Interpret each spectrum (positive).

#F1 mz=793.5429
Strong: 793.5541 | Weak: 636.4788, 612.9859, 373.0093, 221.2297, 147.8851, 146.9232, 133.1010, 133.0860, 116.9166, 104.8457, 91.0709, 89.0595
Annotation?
Ion formula probably C40H82KO12+. This ion alone may not settle the call. It comes off at 3.8 min. CE 35.

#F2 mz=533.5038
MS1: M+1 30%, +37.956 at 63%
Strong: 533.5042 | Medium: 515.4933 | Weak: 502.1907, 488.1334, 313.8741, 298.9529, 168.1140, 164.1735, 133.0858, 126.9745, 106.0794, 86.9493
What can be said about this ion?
Precursor loses H2O to 515.4933. Tentative formulas, best first: C34H65N2O2+ (score 0.92, explains 33%). The first would be C34H64N2O2 as [M+H]+. It comes off at 3.8 min. CE 35.

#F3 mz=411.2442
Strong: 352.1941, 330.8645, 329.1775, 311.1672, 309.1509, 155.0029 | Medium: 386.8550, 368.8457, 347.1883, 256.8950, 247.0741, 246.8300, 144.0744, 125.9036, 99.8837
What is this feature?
Tentative formulas, best first: C28H31N2O+ (score 0.12, explains 37%). It comes off at 3.8 min. CE 35.

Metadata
Species: Homo sapiens
Acquired on: Obitrap ID-X Tribrid
Sample metadata: decomposition stage: Skeletonised; material: tibial bone; method: reversed-phase C18, positive ESI, lipidomics; time: 834 days post-mortem; clinical group: deceased body donor
Data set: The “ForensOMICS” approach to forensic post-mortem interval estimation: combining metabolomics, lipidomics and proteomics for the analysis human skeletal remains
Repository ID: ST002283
